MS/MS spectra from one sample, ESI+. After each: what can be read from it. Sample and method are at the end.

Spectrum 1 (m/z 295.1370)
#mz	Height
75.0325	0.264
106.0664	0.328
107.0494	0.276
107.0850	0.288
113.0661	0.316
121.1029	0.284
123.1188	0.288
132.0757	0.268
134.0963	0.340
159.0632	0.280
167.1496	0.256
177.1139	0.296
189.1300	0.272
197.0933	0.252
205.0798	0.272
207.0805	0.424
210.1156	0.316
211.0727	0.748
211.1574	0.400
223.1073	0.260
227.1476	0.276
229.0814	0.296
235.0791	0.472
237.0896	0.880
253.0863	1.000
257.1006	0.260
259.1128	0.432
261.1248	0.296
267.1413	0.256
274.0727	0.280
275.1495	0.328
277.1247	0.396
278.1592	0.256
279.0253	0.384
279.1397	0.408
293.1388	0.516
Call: Neutral losses: H2O to 277.1247, CO to 267.1413. Low-mass fragments fit 107.0850 C8H11+, 107.0494 C7H7O+. No formula scored well. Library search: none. RT = 193 s

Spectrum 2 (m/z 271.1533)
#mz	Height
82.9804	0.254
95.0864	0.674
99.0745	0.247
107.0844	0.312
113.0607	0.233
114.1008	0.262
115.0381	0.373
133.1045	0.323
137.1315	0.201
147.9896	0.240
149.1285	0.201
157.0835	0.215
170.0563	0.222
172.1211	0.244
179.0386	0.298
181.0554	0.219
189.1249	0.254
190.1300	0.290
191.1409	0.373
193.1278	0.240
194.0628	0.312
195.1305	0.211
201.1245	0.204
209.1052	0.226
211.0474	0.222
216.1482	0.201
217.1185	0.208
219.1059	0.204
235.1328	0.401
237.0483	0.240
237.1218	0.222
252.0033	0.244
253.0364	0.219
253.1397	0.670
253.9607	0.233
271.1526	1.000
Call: Tentative composition C14H23O5+. A better scan would help confirm this. Some main peaks are unassigned, so the spectrum may be mixed. RT = 193 s

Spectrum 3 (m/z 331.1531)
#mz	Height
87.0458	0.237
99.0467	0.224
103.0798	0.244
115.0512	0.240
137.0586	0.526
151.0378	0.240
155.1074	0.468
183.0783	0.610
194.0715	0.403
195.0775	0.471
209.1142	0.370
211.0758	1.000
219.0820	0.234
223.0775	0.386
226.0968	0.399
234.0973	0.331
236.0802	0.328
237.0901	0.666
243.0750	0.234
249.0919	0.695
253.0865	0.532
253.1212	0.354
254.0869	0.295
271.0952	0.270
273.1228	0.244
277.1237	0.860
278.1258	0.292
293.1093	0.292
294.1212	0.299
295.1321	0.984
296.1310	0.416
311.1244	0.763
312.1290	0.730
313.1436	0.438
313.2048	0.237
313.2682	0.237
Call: Tentative composition C19H23O5+. Some main peaks are unassigned, so the spectrum may be mixed. RT = 187 s

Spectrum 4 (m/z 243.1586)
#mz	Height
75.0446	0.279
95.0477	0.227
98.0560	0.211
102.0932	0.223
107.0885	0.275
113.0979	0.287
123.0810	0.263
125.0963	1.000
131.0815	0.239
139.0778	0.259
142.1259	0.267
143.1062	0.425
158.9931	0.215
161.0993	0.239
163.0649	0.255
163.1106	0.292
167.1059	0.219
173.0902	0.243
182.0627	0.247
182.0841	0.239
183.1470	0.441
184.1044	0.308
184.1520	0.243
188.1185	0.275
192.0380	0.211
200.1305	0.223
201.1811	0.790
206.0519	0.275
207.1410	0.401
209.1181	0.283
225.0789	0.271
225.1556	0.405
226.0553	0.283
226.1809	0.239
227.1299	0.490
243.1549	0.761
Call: Low-mass fragments fit 123.0810 C8H11O+, 75.0446 C3H7O2+. No formula scored well. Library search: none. RT = 195 s

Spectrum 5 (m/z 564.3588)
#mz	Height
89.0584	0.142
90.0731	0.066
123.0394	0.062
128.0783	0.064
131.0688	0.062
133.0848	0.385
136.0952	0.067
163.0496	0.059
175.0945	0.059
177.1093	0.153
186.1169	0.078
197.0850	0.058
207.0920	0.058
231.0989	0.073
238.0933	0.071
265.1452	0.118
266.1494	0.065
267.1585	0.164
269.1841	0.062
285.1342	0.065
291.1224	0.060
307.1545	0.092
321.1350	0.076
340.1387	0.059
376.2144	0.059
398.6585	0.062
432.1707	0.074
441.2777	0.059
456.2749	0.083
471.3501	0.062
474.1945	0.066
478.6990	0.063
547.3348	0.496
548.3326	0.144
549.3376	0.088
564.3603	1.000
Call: Composition C24H54NO13+; not identified further. A better scan would help confirm this. RT = 194 s

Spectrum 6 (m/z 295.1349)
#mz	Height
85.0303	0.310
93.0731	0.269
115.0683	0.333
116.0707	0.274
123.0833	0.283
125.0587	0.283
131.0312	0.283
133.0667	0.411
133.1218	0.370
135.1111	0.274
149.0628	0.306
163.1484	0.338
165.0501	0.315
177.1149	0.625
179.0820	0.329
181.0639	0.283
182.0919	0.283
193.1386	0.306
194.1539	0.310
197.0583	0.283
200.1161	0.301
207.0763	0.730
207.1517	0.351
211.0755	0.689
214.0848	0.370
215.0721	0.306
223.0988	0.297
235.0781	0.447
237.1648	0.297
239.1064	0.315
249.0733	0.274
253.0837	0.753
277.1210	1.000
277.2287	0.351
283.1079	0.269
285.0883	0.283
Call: Tentative composition C19H19O3+. May be an in-source fragment. Some main peaks are unassigned, so the spectrum may be mixed. RT = 187 s

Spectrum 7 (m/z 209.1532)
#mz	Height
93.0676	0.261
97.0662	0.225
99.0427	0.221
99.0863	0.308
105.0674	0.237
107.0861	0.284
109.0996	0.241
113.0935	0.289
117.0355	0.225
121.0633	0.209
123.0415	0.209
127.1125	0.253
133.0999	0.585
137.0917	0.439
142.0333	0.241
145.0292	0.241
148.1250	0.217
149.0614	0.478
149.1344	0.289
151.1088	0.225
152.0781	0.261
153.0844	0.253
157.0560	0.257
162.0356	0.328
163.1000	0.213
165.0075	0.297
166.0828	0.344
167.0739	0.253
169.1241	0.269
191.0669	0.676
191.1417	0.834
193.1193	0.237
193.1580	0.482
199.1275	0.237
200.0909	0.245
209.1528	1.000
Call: Composition C13H21O2+; not identified further. RT = 189 s

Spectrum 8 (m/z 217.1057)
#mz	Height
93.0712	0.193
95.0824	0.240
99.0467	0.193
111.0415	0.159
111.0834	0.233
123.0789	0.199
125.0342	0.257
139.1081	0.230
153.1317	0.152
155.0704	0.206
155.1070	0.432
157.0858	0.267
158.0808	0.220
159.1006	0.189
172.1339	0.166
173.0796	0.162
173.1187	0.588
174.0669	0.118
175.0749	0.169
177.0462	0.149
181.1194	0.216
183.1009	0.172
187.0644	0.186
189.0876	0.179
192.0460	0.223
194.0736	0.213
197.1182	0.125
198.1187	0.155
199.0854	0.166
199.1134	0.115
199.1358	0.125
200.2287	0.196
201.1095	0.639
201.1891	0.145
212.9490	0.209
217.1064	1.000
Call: Tentative composition C10H17O5+. A better scan would help confirm this. Some main peaks are unassigned, so the spectrum may be mixed. RT = 190 s

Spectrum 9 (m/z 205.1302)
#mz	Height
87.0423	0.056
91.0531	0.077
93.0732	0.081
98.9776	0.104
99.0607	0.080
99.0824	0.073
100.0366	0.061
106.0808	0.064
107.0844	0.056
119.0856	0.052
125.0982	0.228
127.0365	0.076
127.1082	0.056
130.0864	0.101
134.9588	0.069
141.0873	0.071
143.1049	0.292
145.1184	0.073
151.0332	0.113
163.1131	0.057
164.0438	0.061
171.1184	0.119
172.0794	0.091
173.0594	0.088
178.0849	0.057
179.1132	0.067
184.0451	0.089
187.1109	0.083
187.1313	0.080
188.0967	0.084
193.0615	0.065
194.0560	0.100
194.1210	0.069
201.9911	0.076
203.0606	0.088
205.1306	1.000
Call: Tentative composition C10H18N2NaO+. Another ion of the same compound would help confirm this. Some main peaks are unassigned, so the spectrum may be mixed. RT = 194 s

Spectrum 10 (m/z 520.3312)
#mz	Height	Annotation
89.0593	0.185	C4H9O2+
103.0394	0.172	C4H7O3+
133.0851	0.475	C6H13O3+
138.0665	0.091	C8H10O2+•
169.1008	0.088	C13H13+
175.0966	0.183	C8H15O4+
177.1116	0.358	C8H17O4+
211.1020	0.081
219.1055	0.174	C16H13N+•
220.0668	0.143
220.1162	0.095
227.0897	0.086
238.0784	0.132
239.0841	0.123
241.1499	0.094
254.1410	0.085
267.1539	0.136
277.1295	0.098	C12H21O7+
283.1511	0.123
285.1375	0.089
289.1005	0.104
295.1456	0.088
307.1093	0.277
307.1522	0.117
309.1262	0.096
320.0714	0.089
350.1175	0.085
373.1966	0.086
387.2019	0.089
415.2547	0.117	C18H39O10+
501.3011	0.088
503.3053	0.769	C22H47O12+ (loss of NH3)
504.3062	0.112
505.2868	0.114
517.1854	0.128
520.3316	1.000	C22H50NO12+ precursor
Call: Tentative composition C22H50NO12+. RT = 186 s

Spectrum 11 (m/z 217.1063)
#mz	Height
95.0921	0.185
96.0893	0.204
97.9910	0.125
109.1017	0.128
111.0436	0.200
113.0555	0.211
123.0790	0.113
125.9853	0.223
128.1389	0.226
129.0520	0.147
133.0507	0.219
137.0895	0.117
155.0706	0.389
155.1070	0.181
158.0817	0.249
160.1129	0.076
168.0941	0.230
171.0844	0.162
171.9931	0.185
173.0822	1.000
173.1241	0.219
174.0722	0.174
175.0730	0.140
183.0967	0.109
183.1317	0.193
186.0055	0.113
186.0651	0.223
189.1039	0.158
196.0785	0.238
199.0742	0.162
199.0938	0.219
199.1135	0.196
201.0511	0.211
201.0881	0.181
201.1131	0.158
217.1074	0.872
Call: Tentative composition C9H14N4NaO+. A better scan would help confirm this. RT = 189 s

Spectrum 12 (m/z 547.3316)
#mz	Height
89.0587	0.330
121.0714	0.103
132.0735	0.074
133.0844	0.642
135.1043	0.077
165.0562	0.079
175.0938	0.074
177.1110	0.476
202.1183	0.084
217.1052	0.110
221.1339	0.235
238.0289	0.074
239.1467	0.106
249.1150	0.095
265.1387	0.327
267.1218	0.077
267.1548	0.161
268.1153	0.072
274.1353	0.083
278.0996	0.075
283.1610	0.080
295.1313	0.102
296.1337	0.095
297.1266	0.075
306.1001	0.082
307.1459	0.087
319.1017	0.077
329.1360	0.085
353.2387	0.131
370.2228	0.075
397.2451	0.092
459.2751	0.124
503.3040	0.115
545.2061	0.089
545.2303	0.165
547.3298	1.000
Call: Composition C24H51O13+; not identified further. A better scan would help confirm this. RT = 194 s

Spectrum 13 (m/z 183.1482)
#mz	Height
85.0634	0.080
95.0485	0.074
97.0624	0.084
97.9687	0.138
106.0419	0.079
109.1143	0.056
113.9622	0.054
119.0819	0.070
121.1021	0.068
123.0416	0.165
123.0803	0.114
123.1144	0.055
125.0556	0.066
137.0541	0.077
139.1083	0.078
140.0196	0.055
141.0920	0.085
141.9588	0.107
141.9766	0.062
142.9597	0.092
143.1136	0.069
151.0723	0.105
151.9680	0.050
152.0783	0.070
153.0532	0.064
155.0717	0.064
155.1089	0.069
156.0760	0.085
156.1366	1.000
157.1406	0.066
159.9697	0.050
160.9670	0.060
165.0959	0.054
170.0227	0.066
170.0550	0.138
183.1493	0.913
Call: Composition C10H19N2O+; not identified further. A better scan would help confirm this. Some main peaks are unassigned, so the spectrum may be mixed. RT = 194 s

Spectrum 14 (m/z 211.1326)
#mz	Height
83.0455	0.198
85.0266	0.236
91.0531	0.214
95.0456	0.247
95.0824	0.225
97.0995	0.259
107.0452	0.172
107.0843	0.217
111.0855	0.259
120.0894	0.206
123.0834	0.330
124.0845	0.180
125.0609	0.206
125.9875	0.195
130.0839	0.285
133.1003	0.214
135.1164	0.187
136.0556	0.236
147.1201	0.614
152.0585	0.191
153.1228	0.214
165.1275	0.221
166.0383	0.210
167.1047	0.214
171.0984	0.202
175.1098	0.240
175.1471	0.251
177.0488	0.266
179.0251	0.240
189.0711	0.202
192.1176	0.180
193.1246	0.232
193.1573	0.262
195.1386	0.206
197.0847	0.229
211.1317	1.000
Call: Tentative composition C12H19O3+. Some main peaks are unassigned, so the spectrum may be mixed. RT = 190 s

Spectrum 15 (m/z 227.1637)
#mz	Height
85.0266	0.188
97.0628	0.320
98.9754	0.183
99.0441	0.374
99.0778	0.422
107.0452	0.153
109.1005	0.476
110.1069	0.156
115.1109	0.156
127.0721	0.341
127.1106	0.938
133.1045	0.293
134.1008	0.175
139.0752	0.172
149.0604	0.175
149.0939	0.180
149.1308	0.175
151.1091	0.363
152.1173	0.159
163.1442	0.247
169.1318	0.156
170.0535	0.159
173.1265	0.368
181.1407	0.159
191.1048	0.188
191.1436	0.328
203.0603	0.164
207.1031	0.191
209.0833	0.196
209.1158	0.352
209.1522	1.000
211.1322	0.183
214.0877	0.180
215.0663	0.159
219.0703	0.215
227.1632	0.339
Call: Tentative composition C13H23O3+. Some main peaks are unassigned, so the spectrum may be mixed. RT = 187 s

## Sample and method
Listed for the study as a whole: Homo sapiens, environmental samples
Acquired on: maXis
Preparation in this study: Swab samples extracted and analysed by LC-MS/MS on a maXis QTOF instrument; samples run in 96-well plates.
Material: house wall surface
Study: Amazon skin and environmental samples
